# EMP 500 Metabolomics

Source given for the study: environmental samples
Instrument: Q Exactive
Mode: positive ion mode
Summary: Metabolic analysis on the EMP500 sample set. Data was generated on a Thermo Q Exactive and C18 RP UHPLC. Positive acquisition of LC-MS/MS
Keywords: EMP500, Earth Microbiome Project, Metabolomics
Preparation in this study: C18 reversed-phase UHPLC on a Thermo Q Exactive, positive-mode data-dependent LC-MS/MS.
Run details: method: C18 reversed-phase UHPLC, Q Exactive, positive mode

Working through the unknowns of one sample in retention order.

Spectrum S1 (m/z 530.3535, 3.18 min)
73.0285	4
80.9481	4
87.0442	4 = C4H7O2+
89.0597	29 = C4H9O2+
133.0860	17
143.1067	100 = C8H15O2+
144.1099	3
153.1015	2
177.1119	4
395.6891	3
Assignment: Tentatively CCCCCC(=O)OCCOCCOCCOCCOCCOCCOCCOCCOCCO (C24H48O11, [M+NH4]+). (p = 0.67).
Chance of each structure for C24H48O11 [M+NH4]+: CCCCCC(=O)OCCOCCOCCOCCOCCOCCOCCOCCOCCO 67%; none of these 33%

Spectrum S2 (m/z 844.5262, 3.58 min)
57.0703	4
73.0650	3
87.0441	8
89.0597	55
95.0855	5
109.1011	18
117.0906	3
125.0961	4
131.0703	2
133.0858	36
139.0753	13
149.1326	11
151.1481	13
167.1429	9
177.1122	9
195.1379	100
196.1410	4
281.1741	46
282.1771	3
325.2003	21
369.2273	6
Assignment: By mass alone: 151.1481 C11H19+, 149.1326 C11H17+, 109.1011 C8H13+, 89.0597 C4H9O2+, 87.0441 C4H7O2+. Possible markers: 89.0597 (polyethylene glycol unit).

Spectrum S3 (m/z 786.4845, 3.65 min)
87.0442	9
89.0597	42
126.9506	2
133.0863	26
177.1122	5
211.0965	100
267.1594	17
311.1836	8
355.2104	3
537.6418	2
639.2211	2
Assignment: By mass alone: 89.0597 C4H9O2+, 87.0442 C4H7O2+. Possible markers: 89.0597 (polyethylene glycol unit).

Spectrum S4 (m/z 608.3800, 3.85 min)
51.9295	2
80.9485	3
87.0445	13 = C4H7O2+
89.0597	100 = C4H9O2+
89.9020	3
105.9476	3
107.0596	3
117.0914	3
133.0859	67
177.1125	17 = C8H17O4+
194.1178	33 = C11H16NO2+
232.1317	3
306.9340	3
463.5460	3
498.8438	3
Assignment: Tentative composition C26H58NO14+. Class: Organooxygen compounds. (p = 0.85)
